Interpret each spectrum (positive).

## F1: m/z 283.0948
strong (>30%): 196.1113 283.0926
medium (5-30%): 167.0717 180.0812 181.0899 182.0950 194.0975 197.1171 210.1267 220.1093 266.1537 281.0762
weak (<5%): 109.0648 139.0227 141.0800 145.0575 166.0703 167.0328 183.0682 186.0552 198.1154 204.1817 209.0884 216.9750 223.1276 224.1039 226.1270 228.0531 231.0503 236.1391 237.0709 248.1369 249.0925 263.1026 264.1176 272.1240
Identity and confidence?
Ion formula C15H16NaO4+; adduct and structure open. Another ion of the same compound would help confirm this. Retention time: 4.1 min.

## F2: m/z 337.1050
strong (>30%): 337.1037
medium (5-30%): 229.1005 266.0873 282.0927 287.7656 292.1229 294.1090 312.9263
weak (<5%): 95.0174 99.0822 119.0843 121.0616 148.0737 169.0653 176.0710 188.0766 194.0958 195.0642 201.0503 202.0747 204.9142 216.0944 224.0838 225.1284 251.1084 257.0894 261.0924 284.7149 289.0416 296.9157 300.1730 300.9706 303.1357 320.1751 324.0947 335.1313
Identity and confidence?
Ion formula probably C18H18NaO5+. A better scan would help confirm this. Retention time: 4.1 min.

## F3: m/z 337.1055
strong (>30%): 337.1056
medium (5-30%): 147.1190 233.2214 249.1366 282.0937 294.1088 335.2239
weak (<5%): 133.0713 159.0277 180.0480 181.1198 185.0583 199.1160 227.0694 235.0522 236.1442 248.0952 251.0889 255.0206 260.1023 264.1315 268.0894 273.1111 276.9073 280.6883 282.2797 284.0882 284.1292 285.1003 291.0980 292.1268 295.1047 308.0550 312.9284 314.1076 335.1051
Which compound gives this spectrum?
Ion formula probably C18H18NaO5+. A better scan would help confirm this. Retention time: 4.1 min.

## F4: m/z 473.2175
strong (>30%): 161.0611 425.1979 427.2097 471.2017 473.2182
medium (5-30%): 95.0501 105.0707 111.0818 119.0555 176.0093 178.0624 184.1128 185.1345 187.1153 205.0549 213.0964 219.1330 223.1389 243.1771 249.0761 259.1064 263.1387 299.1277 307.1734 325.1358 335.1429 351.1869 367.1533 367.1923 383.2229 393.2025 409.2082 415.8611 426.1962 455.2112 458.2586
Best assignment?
Ion formula probably C24H34NaO8+. A better scan would help confirm this. Retention time: 4.1 min.

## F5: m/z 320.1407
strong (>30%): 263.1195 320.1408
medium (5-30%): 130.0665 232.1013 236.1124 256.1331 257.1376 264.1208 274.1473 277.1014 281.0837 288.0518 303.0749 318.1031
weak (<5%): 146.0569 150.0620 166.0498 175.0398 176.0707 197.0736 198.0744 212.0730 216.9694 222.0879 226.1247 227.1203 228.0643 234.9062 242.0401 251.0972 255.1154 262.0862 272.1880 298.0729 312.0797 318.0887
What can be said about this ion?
Ion formula C19H18N3O2+; adduct and structure open. A better scan would help confirm this. Retention time: 4.1 min.

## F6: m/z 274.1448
strong (>30%): 226.0860 [C14H12NO2+ loss of C2H8O] 256.1339 [C16H18NO2+ loss of H2O]
medium (5-30%): 176.0723 188.0686 202.0898 224.1090 234.9533 241.1102 257.1341
weak (<5%): 98.9762 118.9793 154.9954 178.0586 181.0894 183.1052 191.0352 195.0918 196.1107 198.9566 199.0387 203.0879 208.0708 210.0898 216.9413 223.9939 225.1158 226.1218 227.0869 235.2330 243.0614 243.9243 252.9508 252.9777 256.0762 257.9719 269.9248
Best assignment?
Likely formula C16H19NO3 ([M+H]+, ion C16H20NO3+). A better scan would help confirm this. Retention time: 4.1 min.

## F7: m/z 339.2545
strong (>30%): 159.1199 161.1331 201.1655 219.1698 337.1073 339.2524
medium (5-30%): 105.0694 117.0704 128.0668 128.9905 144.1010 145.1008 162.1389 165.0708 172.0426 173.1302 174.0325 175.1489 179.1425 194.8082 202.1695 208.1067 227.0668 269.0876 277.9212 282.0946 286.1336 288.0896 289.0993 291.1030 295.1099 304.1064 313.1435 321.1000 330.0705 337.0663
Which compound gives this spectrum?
Ion formula C20H35O4+; adduct and structure open. Much of the strong signal is not assigned to this ion. Retention time: 4.2 min.

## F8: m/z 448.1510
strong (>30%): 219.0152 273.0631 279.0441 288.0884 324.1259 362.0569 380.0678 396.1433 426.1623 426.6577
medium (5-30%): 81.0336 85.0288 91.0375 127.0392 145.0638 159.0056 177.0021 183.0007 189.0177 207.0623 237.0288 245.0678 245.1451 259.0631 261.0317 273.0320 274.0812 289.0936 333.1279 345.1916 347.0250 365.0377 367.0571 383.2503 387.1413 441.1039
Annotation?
Low-mass fragments fit 127.0392 C6H7O3+, 85.0288 C4H5O2+, 81.0336 C5H5O+. No formula scored well. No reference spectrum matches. Retention time: 4.2 min.

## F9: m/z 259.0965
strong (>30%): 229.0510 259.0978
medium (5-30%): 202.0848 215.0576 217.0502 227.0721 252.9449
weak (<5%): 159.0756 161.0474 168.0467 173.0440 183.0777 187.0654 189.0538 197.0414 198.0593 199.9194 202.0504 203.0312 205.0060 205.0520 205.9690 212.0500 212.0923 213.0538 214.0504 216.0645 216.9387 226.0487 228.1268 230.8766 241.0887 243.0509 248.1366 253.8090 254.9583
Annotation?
Ion formula C15H15O4+; adduct and structure open. A better scan would help confirm this. Retention time: 4.2 min.

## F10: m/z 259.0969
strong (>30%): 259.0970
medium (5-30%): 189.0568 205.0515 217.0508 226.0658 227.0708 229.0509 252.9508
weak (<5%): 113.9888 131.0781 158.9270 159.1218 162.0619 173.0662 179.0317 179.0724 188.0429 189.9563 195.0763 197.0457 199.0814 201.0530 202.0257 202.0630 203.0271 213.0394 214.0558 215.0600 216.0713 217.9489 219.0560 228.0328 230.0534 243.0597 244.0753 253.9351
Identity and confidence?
Ion formula C15H15O4+; adduct and structure open. Retention time: 4.2 min.

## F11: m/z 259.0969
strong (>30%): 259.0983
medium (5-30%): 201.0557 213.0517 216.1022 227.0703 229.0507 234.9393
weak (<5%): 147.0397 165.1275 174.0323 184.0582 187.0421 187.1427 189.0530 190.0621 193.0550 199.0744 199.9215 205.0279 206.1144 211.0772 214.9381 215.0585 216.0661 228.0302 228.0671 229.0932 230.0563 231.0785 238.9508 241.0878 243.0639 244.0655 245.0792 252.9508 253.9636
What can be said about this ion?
[M+H]+ of C15H14O4; a weak lead is Xanthoxyletin, COc1c2c(cc3oc(=O)ccc13)OC(C)(C)C=C2 or something close to it. Retention time: 4.2 min.

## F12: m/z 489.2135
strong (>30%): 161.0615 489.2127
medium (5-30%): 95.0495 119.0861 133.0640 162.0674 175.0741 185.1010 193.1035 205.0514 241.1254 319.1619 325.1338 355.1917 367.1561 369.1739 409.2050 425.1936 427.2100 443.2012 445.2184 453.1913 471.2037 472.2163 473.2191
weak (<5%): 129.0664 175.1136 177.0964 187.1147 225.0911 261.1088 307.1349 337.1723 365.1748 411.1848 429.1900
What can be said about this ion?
Likely formula C26H32O9 ([M+H]+, ion C26H33O9+). Retention time: 4.3 min.

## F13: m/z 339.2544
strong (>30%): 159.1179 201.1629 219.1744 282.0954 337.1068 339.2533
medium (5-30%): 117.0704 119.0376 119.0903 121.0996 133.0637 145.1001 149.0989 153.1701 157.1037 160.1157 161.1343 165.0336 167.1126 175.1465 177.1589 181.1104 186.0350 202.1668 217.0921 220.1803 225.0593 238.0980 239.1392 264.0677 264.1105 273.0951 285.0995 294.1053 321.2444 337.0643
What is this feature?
Ion formula C20H35O4+; adduct and structure open. Retention time: 4.3 min.

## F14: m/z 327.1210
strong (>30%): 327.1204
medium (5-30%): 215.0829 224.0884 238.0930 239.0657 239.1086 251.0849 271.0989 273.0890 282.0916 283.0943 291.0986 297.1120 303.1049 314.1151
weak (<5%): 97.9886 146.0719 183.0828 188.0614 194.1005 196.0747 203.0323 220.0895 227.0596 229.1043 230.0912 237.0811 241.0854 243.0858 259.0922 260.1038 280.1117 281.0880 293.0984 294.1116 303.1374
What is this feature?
Ion formula probably C17H20NaO5+. Retention time: 4.3 min.

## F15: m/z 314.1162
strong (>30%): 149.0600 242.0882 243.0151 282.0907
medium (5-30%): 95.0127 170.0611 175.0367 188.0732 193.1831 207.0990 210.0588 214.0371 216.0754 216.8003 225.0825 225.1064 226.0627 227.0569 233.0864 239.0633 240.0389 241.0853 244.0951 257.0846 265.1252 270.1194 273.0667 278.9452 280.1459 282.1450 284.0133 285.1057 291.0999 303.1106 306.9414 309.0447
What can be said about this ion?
Ion formula probably C15H21ClNO4+. Retention time: 4.3 min.

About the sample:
Sample origin: Citrus sinensis
MS platform: maXis 4G
Preparation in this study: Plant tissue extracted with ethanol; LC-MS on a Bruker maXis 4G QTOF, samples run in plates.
Material: Roots
Strain: Hamlin
Hlb disease rating: 3
Genotype: rootstock: Swingle
Data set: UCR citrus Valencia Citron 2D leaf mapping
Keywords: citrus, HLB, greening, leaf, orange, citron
